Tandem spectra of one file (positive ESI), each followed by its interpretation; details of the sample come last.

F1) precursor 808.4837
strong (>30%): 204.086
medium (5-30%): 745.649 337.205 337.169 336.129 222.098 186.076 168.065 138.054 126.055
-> Tentatively CC(=O)NC1C(OC2CCC3(C)C(CCC4(C)C3CC=C3C5CC(C)(C)CCC5(C(=O)O)C(O)CC34C)C2(C)C)OC(COC2OCC(O)C(O)C2O)C(O)C1O or a related isomer (C43H69NO13, [M+H]+). Estimated probability 0.50. RT 4.6 min.
Peak assignments: 126.055 C6H8NO2+; 138.054 C7H8NO2+; 168.065 C8H10NO3+; 186.076 C8H12NO4+; 204.086 C8H14NO5+; 222.098 C8H16NO6+; 336.129 C13H22NO9+; 337.205 C22H27NO2+•
Structure candidates for C43H69NO13 [M+H]+, most likely first: 0.10 CC(=O)NC1C(OC2CCC3(C)C(CCC4(C)C3CC=C3C5CC(C)(C)CCC5(C(=O)O)C(O)CC34C)C2(C)C)OC(COC2OCC(O)C(O)C2O)C(O)C1O; 0.90 something else

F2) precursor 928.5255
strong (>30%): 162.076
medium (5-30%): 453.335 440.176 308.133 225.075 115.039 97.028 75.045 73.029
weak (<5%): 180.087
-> Tentative composition C47H78NO17+. Estimated probability 0.60. RT 4.7 min.
Peak assignments: 73.029 C3H5O2+; 75.045 C3H7O2+; 97.028 C5H5O2+; 115.039 C5H7O3+; 162.076 C6H12NO4+; 180.087 C6H14NO5+; 225.075 C11H13O5+; 308.133 C12H22NO8+; 440.176 C17H30NO12+; 453.335 C30H45O3+

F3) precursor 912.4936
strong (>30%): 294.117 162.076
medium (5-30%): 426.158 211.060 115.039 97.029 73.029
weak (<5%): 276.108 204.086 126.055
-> Tentative composition C46H74NO17+. This ion alone may not settle the call. Estimated probability 0.62. RT 5.1 min.
Peak assignments: 73.029 C3H5O2+; 97.029 C5H5O2+; 115.039 C5H7O3+; 126.055 C6H8NO2+; 162.076 C6H12NO4+; 204.086 C8H14NO5+; 211.060 C10H11O5+; 276.108 C11H18NO7+; 294.117 C11H20NO8+

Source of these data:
Organism: Albizia julibrissin
Mass spectrometer: Orbitrap Fusion
Material: stem
Setting: botanical garden, adult live plants
Project: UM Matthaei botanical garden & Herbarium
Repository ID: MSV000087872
